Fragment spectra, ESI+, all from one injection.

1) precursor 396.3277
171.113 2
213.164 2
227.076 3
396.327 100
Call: Ion formula probably C27H42NO+. This scan alone may not settle the call. Eluted at 5.1 min.

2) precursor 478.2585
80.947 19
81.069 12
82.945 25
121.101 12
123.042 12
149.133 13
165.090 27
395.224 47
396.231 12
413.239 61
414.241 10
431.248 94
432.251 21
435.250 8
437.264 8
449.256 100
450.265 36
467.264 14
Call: Small ions: 149.133 C11H17+. No confident formula. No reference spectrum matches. Eluted at 6.2 min.

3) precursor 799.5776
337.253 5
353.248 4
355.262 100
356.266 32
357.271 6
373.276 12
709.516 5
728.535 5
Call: Tentatively CC(CCC(=O)OC1CCC2(C)C(C1)CC(O)C1C2CC(O)C2(C)C(C(C)CCC(=O)O)CCC12)C1CCC2C3C(O)CC4CC(O)CCC4(C)C3CC(O)C12C or a related isomer (C48H78O9, [M+H]+). Eluted at 7.0 min.
Ranked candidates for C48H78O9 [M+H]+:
  CC(CCC(=O)OC1CCC2(C)C(C1)CC(O)C1C2CC(O)C2(C)C(C(C)CCC(=O)O)CCC12)C1CCC2C3C(O)CC4CC(O)CCC4(C)C3CC(O)C12C (0.26)
  CC(CCC(=O)OC(=O)CCC(C)C1CCC2C3C(O)CC4CC(O)CCC4(C)C3CC(O)C12C)C1CCC2C3C(O)CC4CC(O)CCC4(C)C3CC(O)C12C (0.26)
  something else (0.48)
Assigned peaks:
  355.262: C24H35O2+
  353.248: C24H33O2+
  337.253: C24H33O+

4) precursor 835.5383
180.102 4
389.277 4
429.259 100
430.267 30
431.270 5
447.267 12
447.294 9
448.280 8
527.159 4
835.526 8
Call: Composition C48H76NaO10+; not identified further. Eluted at 5.2 min.

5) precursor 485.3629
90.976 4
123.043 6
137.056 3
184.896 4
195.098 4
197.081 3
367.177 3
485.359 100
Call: Composition C29H50NaO4+; not identified further. This ion alone may not settle the call. Eluted at 8.7 min.

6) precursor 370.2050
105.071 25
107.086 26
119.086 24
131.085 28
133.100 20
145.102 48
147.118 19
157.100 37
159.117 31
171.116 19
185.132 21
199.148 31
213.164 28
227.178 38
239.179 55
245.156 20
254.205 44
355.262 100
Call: Small ions: 159.117 C12H15+, 119.086 C9H11+, 107.086 C8H11+. No confident formula. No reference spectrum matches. Eluted at 5.4 min.

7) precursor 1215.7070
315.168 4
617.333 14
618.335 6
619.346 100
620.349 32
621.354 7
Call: Ion formula probably C66H96N8NaO12+. This ion alone may not settle the call. Much of the strong signal is not assigned to this ion. Eluted at 5.7 min.

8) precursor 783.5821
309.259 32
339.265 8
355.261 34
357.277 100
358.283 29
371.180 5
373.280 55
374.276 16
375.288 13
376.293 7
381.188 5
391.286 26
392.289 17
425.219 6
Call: Ion formula probably C48H79O8+. This scan alone may not settle the call. Eluted at 6.0 min.

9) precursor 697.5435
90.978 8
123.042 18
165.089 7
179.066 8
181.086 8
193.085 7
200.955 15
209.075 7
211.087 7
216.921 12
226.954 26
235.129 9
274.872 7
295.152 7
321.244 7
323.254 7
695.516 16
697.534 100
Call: Ion formula probably C42H74NaO6+. This ion alone may not settle the call. Eluted at 10.6 min.

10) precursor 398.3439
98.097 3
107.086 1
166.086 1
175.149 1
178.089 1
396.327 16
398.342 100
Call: Composition C27H44NO+; not identified further. Eluted at 5.1 min.

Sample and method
Organism or sample type: Homo sapiens
MS platform: maXis
Preparation in this study: Stool extracted overnight at 4 C in 70% methanol with sulfamethoxazole standard, diluted 1:4; Kinetex C18 UPLC, Bruker maxis qTOF, positive mode, data-dependent MS2.
Sample: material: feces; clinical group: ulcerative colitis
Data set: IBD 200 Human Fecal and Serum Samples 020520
Keywords: human, fecal, IBD
MassIVE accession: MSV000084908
